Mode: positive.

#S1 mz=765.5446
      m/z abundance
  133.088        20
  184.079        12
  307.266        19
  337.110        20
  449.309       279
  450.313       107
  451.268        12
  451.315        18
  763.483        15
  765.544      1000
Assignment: Tentative composition C42H79NaO8P+. This ion alone may not settle the call. It comes off at 480 s.

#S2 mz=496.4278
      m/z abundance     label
   71.088       145
   85.102       150  C6H13+
   89.061       728
  133.088      1000
  177.114       337
  197.229       121 C14H29+
  283.181       528
  493.334       183
  494.324       132
  494.573       306
Assignment: C26H58NO7+; most likely C26H54O7 as [M+NH4]+. No structure assigned. A better scan would help confirm this. It comes off at 474 s.
Ranked candidates for C26H54O7 [M+NH4]+: 28% 3,6,9,12,15,18-Hexaoxadotriacontan-1-ol, CCCCCCCCCCCCCCOCCOCCOCCOCCOCCOCCO; 5% CCCCCCCCCCCCC(C)OCCOCCOCCOCCOCCOCCO (in silico); 67% other

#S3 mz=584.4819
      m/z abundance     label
   85.102       130  C6H13+
   89.061       571
  117.092       117 C6H13O2+
  133.088      1000
  177.115       443
  285.282       158 C18H37O2+
  371.236       132
  395.203       123
  567.457       242
  584.482       120
Assignment: Tentative composition C34H66NO6+. The call may need more than this one scan. It comes off at 484 s.

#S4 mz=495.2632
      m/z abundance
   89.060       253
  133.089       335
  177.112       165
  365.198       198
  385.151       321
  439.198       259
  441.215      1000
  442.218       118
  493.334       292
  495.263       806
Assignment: Tentative composition C30H40O4P+. A better scan would help confirm this. It comes off at 486 s.

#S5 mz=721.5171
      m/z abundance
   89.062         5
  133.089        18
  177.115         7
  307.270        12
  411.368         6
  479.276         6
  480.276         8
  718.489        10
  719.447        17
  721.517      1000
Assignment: Tentative composition C36H74NaO12+. This ion alone may not settle the call. It comes off at 481 s.

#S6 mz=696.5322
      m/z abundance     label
   89.062        33
  133.088        63 C6H13O3+
  177.115        21
  309.283      1000 C20H37O2+
  310.286       200
  311.286        25
  679.500        25
  696.528        23 C36H74NO11+ (precursor)
Assignment: Tentatively CCCCCCCCC=CCCCCCCCC(=O)OCCOCCOCCOCCOCCOCCOCCOCCOCCO or a related isomer (C36H70O11, [M+NH4]+). It comes off at 509 s.
Ranked candidates for C36H70O11 [M+NH4]+: 56% CCCCCCCCC=CCCCCCCCC(=O)OCCOCCOCCOCCOCCOCCOCCOCCOCCO; 44% other

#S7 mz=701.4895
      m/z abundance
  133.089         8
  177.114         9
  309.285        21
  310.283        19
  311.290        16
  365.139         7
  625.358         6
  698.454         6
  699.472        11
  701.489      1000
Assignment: Tentative composition C36H70NaO11+. A better scan would help confirm this. It comes off at 510 s.

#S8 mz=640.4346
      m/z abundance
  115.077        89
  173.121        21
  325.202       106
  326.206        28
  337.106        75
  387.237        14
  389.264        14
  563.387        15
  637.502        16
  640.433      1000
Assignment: Formula candidates: C35H63NO7P+, score 0.22. It comes off at 524 s.

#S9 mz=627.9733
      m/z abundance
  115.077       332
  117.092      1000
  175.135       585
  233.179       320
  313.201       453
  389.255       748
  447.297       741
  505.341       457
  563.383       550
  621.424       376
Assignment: Not annotated. It comes off at 519 s.

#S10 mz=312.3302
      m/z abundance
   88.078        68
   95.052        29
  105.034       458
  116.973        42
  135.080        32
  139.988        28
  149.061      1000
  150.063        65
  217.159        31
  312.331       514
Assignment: Composition C20H42NO+; not identified further. A better scan would help confirm this. It comes off at 535 s.

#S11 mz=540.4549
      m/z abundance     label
   85.103       221  C6H13+
   89.062       608
  117.092       260 C6H13O2+
  133.087      1000
  175.135       118 C9H19O3+
  177.116       559 C9H13N4+
  197.229       163 C14H29+
  221.142        91 C11H17N4O+
  327.204       279 C15H27N4O4+
  523.428       244 C29H55N4O4+
Assignment: Tentative composition C29H58N5O4+. The call may need more than this one scan. It comes off at 473 s.

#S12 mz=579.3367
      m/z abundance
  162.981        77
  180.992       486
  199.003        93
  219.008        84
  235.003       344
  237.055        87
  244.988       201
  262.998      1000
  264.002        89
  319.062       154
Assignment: Tentative composition C28H52O10P+. A better scan would help confirm this. It comes off at 495 s.

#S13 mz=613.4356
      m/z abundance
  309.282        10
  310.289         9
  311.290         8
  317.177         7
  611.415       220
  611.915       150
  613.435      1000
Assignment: Tentative composition C32H62NaO9+. This ion alone may not settle the call. It comes off at 512 s.

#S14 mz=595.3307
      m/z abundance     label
   99.009       248 C4H3O3+
  152.997       155 C3H6O5P+
  155.073       177 C8H11O3+
  162.979       116 C4H4O5P+
  173.083       102 C8H13O4+
  180.992      1000 C4H6O6P+
  199.003       260
  237.055       161
  353.066        96 C12H18O10P+
  409.132       169 C16H26O10P+
Assignment: Tentative composition C28H52O11P+. It comes off at 503 s.

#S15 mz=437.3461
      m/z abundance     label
  135.118        63 C10H15+
  149.097        57 C10H13O+
  161.135        38 C12H17+
  173.137        39
  189.166        49 C14H21+
  233.194        67 C16H25O+
  235.173        49 C15H23O2+
  287.238       144 C20H31O+
  423.368        60
  437.345      1000 C30H45O2+ (precursor)
Assignment: Composition C30H45O2+; not identified further. A better scan would help confirm this. It comes off at 536 s.
Ranked candidates for C30H44O2 [M+H]+: 10% CC1CCC2(C)CCC3(C)C(=CC(=O)C4C5(C)C=CC(=O)C(C)(C)C5CCC43C)C2C1C (in silico); 9% CC1(C)CCC2(C)CCC3(C)C(=CC(=O)C4C5(C)C=CC(=O)C(C)(C)C5CCC43C)C2C1 (in silico); 81% other

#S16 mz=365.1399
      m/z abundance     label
   81.071        81   C6H9+
   95.087        88  C7H11+
  105.071        83   C8H9+
  131.087        83 C10H11+
  133.103        94 C10H13+
  145.103       203 C11H13+
  147.117       100 C11H15+
  159.118       174 C12H15+
  173.134        67
  365.140      1000 C22H21O5+ (precursor)
Assignment: Tentative composition C22H21O5+. It comes off at 525 s.

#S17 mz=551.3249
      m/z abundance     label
   89.061        23
  133.086        24
  449.257       112
  451.271        59
  477.251       106 C30H34FO4+
  478.258        33
  493.245        21
  495.264        52 C29H36FN2O4+
  549.310        76
  551.326      1000 C33H44FN2O4+ (precursor)
Assignment: C33H44FN2O4+; most likely C33H43FN2O4 as [M+H]+. No structure assigned. A better scan would help confirm this. It comes off at 507 s.
Ranked candidates for C33H43FN2O4 [M+H]+: 27% Cc1nc2c(cc(C3CCC(C)(C)CC3)n2C)c(-c2cc(F)c3c(c2C)CCCO3)c1C(OC(C)(C)C)C(=O)O; 73% other

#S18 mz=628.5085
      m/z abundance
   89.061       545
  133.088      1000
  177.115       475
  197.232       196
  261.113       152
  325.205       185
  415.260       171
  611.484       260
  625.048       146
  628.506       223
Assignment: Mass differences fit NH3 to 611.484. Small ions: 89.061 C4H9O2+. It comes off at 470 s.

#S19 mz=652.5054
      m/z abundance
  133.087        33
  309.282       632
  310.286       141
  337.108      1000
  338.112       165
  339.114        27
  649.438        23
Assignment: Composition C34H70NO10+; not identified further. It comes off at 511 s.

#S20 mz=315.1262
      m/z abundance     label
  105.035       425  C7H5O+
  106.036        27
  149.061      1000 C9H9O2+
  150.065       112
Assignment: [M+H]+ of C18H18O5; probably Diethylene glycol dibenzoate, O=C(OCCOCCOC(=O)c1ccccc1)c1ccccc1 or a near isomer. It comes off at 525 s.
Ranked candidates for C18H18O5 [M+H]+: 45% Diethylene glycol dibenzoate, O=C(OCCOCCOC(=O)c1ccccc1)c1ccccc1; 55% other

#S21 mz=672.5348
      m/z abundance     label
   89.061       692 C4H9O2+
  127.149       118  C9H19+
  133.088      1000 C6H13O3+
  177.114       525 C8H17O4+
  178.120       124
  197.229       111 C14H29+
  285.282       150 C18H37O2+
  655.506       231 C34H71O11+
  669.418       142
  672.529       232 C34H74NO11+ (precursor)
Assignment: C34H74NO11+; most likely C34H70O11 as [M+NH4]+. No structure assigned. Likely class: Organooxygen compounds. A better scan would help confirm this. It comes off at 483 s.
Ranked candidates for C34H70O11 [M+NH4]+: 40% CCCCCCCCCCCCCCOCCOCCOCCOCCOCCOCCOCCOCCOCCOCCO; 60% other

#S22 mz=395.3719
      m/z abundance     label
   95.087       243  C7H11+
  105.072       247   C8H9+
  133.103       480 C10H13+
  145.103       967 C11H13+
  147.119       520 C11H15+
  157.104       310
  159.120      1000 C12H15+
  173.135       253 C13H17+
  213.167       237 C16H21+
  395.373       756 C29H47+ (precursor)
Assignment: Tentative composition C29H47+. Likely class: Steroids and steroid derivatives. A better scan would help confirm this. It comes off at 467 s.

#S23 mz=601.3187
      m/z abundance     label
  179.070       132
  259.038       155
  315.101       386
  471.182        99 C20H33NaO9P+
  499.250       113
  501.265        51
  527.245       167 C24H41NaO9P+
  545.256       173 C24H43NaO10P+
  546.260        51
  601.319      1000 C28H51NaO10P+ (precursor)
Assignment: C28H51NaO10P+; most likely C28H51O10P as [M+Na]+. No structure assigned. A better scan would help confirm this. It comes off at 494 s.

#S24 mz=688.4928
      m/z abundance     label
  117.092      1000 C6H13O2+
  157.123       306 C9H17O2+
  175.135       870 C9H19O3+
  233.177       371 C12H25O4+
  389.254       703 C20H37O7+
  447.297       751 C23H43O8+
  505.340       565 C26H49O9+
  563.380       523 C29H55O10+
  621.421       401
  679.467       411
Assignment: Tentative composition C37H70NO10+. It comes off at 541 s.

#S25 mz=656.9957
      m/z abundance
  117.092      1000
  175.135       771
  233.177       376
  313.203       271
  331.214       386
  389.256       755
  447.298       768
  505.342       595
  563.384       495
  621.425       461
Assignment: No annotation. It comes off at 530 s.

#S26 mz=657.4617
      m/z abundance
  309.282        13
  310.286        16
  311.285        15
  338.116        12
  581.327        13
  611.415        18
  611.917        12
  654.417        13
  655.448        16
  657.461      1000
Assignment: Tentative composition C34H66NaO10+. A better scan would help confirm this. It comes off at 512 s.

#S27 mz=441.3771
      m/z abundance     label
  135.117        42 C10H15+
  149.097        50 C10H13O+
  177.164        36 C13H21+
  189.166        37 C14H21+
  191.182        33 C14H23+
  233.192        50 C16H25O+
  235.171        41 C15H23O2+
  287.240       103 C20H31O+
  438.349        47
  441.377      1000 C30H49O2+ (precursor)
Assignment: Tentative composition C30H49O2+. A better scan would help confirm this. It comes off at 536 s.
Ranked candidates for C30H48O2 [M+H]+: 11% 11-oxo-alpha-amyrin, CC1CCC2(C)CCC3(C)C(=CC(=O)C4C5(C)CCC(O)C(C)(C)C5CCC43C)C2C1C; 9% 11-oxo-beta-amyrin, CC1(C)CCC2(C)CCC3(C)C(=CC(=O)C4C5(C)CCC(O)C(C)(C)C5CCC43C)C2C1; 80% other

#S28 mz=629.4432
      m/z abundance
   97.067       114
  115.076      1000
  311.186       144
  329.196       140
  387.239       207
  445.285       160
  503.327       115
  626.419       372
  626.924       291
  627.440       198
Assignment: Small ions: 97.067 C6H9O+. It comes off at 525 s.

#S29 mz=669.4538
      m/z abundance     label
  115.076        70 C6H11O2+
  185.118        28 C10H17O3+
  197.010        49
  325.202        31
  365.137        41
  666.752        26
  667.085        28
  667.426        28
  667.505        25
  669.455      1000 C35H67NaO8P+ (precursor)
Assignment: Tentative composition C35H67NaO8P+. This ion alone may not settle the call. It comes off at 537 s.

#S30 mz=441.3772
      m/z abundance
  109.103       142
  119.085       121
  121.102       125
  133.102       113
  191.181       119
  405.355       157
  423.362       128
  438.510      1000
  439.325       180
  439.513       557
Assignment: C30H49O2+; most likely C30H48O2 as [M+H]+. No structure assigned. Some main peaks are unassigned, so the spectrum may be mixed. It comes off at 504 s.

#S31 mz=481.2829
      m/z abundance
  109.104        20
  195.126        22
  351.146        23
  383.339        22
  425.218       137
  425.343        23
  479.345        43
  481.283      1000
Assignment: Tentative composition C32H37N2O2+. A better scan would help confirm this. It comes off at 494 s.

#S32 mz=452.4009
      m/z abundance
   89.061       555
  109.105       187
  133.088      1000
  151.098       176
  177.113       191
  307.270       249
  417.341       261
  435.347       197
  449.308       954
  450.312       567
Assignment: Tentative composition C24H54NO6+. A better scan would help confirm this. It comes off at 488 s.

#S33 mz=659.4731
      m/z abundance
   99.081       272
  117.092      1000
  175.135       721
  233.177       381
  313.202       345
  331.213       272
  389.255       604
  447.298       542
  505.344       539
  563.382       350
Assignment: Formula candidates: C36H67O10+, score 0.32. It comes off at 528 s.

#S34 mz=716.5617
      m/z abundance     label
   89.062       581 C4H9O2+
  133.088      1000 C6H13O3+
  177.114       460 C8H17O4+
  197.228       167 C14H29+
  221.144       173
  479.266       243
  699.535       204 C36H75O12+
  700.530       186 C35H74NO12+
  713.489       250
  716.558       489 C36H78NO12+ (precursor)
Assignment: Tentative composition C36H78NO12+. A better scan would help confirm this. It comes off at 482 s.
Ranked candidates for C36H74O12 [M+NH4]+: 18% CCCCCCCCCCCCCCOCCOCCOCCOCCOCCOCCOCCOCCOCCOCCOCCO; 82% other

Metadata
Source: Homo sapiens
Instrument: maXis
Study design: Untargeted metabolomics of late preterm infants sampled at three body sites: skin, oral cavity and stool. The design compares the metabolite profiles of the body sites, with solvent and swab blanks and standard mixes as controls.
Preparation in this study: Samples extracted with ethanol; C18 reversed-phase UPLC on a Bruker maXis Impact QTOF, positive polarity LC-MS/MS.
Method: C18 RP-UPLC maXis Impact positive mode
Clinical group: healthy late preterm infant
Material: oral cavity swab
